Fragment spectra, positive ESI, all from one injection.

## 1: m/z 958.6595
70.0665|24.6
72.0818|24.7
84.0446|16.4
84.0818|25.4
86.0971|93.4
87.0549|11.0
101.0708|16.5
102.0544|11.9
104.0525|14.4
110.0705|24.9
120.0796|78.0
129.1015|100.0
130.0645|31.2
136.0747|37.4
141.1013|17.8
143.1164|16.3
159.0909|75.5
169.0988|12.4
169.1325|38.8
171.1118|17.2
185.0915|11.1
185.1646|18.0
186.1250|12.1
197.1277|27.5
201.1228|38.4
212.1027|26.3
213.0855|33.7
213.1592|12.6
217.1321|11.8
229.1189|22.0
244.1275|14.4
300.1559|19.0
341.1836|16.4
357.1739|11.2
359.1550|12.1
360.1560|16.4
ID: Low-mass fragments fit 130.0645 C9H8N+, 110.0705 C5H8N3+, 102.0544 C4H8NO2+, 101.0708 C4H9N2O+, 87.0549 C3H7N2O+, 84.0446 C4H6NO+. Retention 4.9 min.

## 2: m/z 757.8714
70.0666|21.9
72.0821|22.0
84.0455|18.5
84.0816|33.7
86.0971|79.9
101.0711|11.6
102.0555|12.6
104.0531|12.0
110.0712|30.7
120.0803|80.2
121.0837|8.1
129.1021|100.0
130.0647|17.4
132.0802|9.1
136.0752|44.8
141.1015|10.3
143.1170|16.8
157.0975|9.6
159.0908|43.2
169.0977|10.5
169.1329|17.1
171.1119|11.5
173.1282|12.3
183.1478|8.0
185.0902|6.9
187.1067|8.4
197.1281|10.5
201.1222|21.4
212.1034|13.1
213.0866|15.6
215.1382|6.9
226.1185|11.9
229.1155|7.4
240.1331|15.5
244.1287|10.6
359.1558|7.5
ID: Low-mass fragments fit 173.1282 C8H17N2O2+, 136.0752 C8H10NO+, 132.0802 C9H10N+, 130.0647 C9H8N+, 101.0711 C4H9N2O+. Retention 5.0 min.

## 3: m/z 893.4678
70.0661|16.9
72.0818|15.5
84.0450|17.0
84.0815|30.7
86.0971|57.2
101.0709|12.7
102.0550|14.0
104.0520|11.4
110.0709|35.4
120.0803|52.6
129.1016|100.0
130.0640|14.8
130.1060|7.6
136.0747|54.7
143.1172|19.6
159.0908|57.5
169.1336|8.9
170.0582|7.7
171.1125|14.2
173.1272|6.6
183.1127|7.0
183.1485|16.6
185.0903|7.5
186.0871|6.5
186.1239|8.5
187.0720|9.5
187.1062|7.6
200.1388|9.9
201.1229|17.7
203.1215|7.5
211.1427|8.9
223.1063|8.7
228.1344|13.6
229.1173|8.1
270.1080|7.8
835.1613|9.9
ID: Low-mass fragments fit 169.1336 C9H17N2O+, 130.0640 C9H8N+, 110.0709 C5H8N3+, 102.0550 C4H8NO2+, 101.0709 C4H9N2O+. Retention 4.8 min.

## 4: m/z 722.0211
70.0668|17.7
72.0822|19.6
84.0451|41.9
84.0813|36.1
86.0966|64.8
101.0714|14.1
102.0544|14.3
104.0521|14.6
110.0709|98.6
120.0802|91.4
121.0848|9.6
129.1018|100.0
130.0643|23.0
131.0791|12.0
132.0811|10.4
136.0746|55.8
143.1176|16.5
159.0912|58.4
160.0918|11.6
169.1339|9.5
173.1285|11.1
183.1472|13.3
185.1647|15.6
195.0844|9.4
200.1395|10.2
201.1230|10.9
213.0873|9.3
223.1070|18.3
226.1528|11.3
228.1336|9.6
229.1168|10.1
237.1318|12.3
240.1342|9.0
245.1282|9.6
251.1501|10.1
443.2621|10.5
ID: Low-mass fragments fit 143.1176 C7H15N2O+, 132.0811 C9H10N+, 130.0643 C9H8N+, 110.0709 C5H8N3+, 102.0544 C4H8NO2+, 101.0714 C4H9N2O+, 86.0966 C5H12N+, 84.0813 C5H10N+. Retention 4.8 min.

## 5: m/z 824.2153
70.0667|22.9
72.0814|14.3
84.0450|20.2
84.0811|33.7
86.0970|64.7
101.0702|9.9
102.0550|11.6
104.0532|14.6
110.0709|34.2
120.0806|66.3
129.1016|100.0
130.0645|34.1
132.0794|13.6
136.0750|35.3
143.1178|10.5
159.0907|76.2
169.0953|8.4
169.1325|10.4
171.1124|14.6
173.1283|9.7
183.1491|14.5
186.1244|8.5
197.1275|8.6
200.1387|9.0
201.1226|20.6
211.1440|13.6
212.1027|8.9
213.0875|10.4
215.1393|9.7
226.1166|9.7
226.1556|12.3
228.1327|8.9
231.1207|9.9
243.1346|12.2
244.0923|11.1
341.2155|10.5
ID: Low-mass fragments fit 143.1178 C7H15N2O+, 130.0645 C9H8N+, 110.0709 C5H8N3+, 102.0550 C4H8NO2+, 101.0702 C4H9N2O+, 84.0811 C5H10N+. Retention 5.0 min.

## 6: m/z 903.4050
70.0663|19.8
72.0816|19.4
84.0467|15.9
84.0820|39.3
86.0969|100.0 [C5H12N+]
101.0703|17.3 [C4H9N2O+]
104.0530|15.1 [C4H10NS+]
110.0723|15.7
120.0800|93.4
129.1017|95.2
130.0648|23.3 [C9H8N+]
136.0757|56.6 [C8H10NO+]
143.1170|23.5 [C7H15N2O+]
157.0981|11.5
159.0909|70.8
169.0967|11.7
169.1333|30.5 [C9H17N2O+]
171.1118|12.1
173.1274|10.2 [C8H17N2O2+]
183.1476|12.8
185.1642|17.0 [C10H21N2O+]
186.1239|12.7 [C8H16N3O2+]
197.1280|15.0
201.1225|29.8
212.1026|22.3 [C9H14N3O3+]
213.0864|20.2
215.1395|10.5
217.1333|11.8 [C13H17N2O+]
226.1163|13.7
229.1170|18.0 [C10H17N2O4+]
240.1329|13.0 [C11H18N3O3+]
242.1496|11.4 [C11H20N3O3+]
244.0905|13.9
300.1544|13.0
325.1865|12.1
341.1832|13.6
ID: Ion formula probably C45H59N8O10S+. Retention 5.0 min.

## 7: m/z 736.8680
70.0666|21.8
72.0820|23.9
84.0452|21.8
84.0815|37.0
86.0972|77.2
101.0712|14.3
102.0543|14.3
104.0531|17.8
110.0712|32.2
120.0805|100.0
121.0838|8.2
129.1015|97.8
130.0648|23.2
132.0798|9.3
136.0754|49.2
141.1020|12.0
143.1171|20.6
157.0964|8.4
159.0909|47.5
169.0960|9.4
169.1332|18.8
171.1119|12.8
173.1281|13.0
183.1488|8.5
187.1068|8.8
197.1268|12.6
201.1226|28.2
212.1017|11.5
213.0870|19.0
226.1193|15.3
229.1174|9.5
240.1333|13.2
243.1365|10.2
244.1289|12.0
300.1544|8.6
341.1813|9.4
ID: Low-mass fragments fit 173.1281 C8H17N2O2+, 169.1332 C9H17N2O+, 141.1020 C7H13N2O+, 136.0754 C8H10NO+, 132.0798 C9H10N+, 130.0648 C9H8N+, 102.0543 C4H8NO2+, 101.0712 C4H9N2O+. Retention 4.9 min.

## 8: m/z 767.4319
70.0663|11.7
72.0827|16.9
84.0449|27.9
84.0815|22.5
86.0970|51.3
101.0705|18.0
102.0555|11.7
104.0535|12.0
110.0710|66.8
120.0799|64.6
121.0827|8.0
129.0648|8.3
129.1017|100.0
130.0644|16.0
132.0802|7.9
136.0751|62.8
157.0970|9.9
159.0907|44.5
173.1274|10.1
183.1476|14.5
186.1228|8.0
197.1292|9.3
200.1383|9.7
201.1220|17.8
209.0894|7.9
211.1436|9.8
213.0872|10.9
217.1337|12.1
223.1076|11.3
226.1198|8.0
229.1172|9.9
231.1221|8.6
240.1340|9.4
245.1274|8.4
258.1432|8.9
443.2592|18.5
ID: Low-mass fragments fit 136.0751 C8H10NO+, 132.0802 C9H10N+, 130.0644 C9H8N+, 129.0648 C5H9N2O2+, 110.0710 C5H8N3+, 101.0705 C4H9N2O+, 86.0970 C5H12N+, 84.0449 C4H6NO+. Retention 4.8 min.

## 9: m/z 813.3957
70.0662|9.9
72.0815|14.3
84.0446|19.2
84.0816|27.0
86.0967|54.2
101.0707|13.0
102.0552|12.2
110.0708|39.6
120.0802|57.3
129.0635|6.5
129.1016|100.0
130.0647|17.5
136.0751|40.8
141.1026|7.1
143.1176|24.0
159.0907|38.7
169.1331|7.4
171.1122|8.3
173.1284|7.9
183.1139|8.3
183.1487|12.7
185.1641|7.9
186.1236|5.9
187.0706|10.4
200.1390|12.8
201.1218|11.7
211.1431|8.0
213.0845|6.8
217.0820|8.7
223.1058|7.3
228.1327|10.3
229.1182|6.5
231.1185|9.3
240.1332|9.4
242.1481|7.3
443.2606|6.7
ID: Low-mass fragments fit 169.1331 C9H17N2O+, 143.1176 C7H15N2O+, 130.0647 C9H8N+, 110.0708 C5H8N3+, 102.0552 C4H8NO2+, 101.0707 C4H9N2O+, 86.0967 C5H12N+, 84.0446 C4H6NO+. Retention 4.9 min.

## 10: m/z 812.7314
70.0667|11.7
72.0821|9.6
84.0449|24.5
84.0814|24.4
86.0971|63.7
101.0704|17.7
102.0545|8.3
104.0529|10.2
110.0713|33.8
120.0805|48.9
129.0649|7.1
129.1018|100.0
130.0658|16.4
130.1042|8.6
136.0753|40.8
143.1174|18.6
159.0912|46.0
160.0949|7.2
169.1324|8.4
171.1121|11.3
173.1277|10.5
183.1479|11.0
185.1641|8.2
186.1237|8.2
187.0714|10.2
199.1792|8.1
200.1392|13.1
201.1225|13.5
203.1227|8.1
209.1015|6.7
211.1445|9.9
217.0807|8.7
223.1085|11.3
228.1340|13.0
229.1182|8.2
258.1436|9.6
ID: Low-mass fragments fit 143.1174 C7H15N2O+, 136.0753 C8H10NO+, 129.0649 C5H9N2O2+, 102.0545 C4H8NO2+, 101.0704 C4H9N2O+. Retention 4.9 min.

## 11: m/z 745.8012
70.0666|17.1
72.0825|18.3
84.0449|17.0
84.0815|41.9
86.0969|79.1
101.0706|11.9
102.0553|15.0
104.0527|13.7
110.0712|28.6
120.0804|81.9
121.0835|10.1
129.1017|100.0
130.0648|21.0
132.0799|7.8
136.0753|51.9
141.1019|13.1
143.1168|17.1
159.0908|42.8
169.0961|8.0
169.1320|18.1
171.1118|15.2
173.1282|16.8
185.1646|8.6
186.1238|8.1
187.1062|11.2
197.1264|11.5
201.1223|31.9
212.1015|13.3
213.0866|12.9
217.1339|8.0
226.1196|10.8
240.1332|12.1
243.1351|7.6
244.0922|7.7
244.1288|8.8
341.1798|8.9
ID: Low-mass fragments fit 141.1019 C7H13N2O+, 136.0753 C8H10NO+, 132.0799 C9H10N+, 130.0648 C9H8N+, 102.0553 C4H8NO2+, 101.0706 C4H9N2O+, 86.0969 C5H12N+, 84.0449 C4H6NO+. Retention 5.0 min.

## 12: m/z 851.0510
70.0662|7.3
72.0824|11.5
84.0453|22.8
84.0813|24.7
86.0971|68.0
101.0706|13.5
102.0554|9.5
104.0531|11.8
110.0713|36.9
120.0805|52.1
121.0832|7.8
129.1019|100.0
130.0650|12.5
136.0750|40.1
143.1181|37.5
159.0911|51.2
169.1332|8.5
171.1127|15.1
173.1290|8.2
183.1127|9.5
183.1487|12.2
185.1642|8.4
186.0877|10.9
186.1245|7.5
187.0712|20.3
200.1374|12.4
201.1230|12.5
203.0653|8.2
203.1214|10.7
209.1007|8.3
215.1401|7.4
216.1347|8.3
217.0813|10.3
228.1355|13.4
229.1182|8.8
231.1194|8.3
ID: Low-mass fragments fit 169.1332 C9H17N2O+, 143.1181 C7H15N2O+, 130.0650 C9H8N+, 102.0554 C4H8NO2+, 101.0706 C4H9N2O+, 84.0813 C5H10N+. Retention 4.8 min.

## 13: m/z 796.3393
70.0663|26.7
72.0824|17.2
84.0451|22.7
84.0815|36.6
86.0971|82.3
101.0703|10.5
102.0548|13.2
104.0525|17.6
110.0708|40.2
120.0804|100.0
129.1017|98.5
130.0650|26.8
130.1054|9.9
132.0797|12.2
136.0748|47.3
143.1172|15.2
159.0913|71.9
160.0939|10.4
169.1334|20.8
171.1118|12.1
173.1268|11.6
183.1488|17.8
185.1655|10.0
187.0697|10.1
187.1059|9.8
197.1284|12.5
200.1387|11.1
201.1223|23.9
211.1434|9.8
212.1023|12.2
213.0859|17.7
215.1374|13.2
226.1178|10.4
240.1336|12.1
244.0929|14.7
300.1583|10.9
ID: Low-mass fragments fit 169.1334 C9H17N2O+, 132.0797 C9H10N+, 130.0650 C9H8N+, 110.0708 C5H8N3+, 102.0548 C4H8NO2+, 101.0703 C4H9N2O+. Retention 5.0 min.

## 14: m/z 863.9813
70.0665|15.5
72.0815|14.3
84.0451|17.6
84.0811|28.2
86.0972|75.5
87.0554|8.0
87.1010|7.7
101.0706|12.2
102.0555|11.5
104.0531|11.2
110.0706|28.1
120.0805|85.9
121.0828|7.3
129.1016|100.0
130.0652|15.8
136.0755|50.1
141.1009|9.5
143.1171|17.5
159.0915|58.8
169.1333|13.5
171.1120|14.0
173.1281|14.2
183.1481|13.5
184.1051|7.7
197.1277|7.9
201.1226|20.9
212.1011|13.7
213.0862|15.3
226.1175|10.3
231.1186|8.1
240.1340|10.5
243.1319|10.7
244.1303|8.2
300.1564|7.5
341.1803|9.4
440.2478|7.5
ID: Low-mass fragments fit 173.1281 C8H17N2O2+, 169.1333 C9H17N2O+, 136.0755 C8H10NO+, 130.0652 C9H8N+, 110.0706 C5H8N3+, 101.0706 C4H9N2O+, 87.0554 C3H7N2O+, 84.0811 C5H10N+. Retention 5.0 min.

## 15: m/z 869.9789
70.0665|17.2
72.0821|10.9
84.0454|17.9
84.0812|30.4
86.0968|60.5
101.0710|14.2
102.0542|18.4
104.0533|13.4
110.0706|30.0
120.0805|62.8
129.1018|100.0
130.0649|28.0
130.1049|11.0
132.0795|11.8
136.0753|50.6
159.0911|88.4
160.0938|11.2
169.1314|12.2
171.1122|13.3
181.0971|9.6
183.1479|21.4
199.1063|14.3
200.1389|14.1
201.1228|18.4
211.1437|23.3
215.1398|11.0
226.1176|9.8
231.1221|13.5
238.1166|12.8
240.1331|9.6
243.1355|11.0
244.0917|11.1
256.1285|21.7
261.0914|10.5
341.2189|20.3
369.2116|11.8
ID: Low-mass fragments fit 136.0753 C8H10NO+, 130.0649 C9H8N+, 110.0706 C5H8N3+, 102.0542 C4H8NO2+, 101.0710 C4H9N2O+, 86.0968 C5H12N+, 84.0812 C5H10N+. Retention 5.0 min.

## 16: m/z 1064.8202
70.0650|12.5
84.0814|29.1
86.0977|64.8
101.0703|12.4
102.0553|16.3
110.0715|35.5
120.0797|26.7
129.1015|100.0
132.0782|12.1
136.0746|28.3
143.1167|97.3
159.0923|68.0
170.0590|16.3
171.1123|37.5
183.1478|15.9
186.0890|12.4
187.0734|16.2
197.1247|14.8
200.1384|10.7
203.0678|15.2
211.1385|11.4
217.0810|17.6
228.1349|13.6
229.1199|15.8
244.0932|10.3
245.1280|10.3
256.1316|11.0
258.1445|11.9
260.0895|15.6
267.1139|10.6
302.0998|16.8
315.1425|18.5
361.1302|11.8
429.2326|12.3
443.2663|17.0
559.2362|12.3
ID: Low-mass fragments fit 102.0553 C4H8NO2+, 101.0703 C4H9N2O+, 70.0650 C4H8N+. Retention 4.9 min.

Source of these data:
Organism: Rattus sp.
Instrument: maXis
Preparation in this study: C18 reversed-phase UHPLC with Bruker maXis Impact, positive polarity LC-MS/MS.
Material: pelvic floor muscle
Extract: dilution 1X
Title: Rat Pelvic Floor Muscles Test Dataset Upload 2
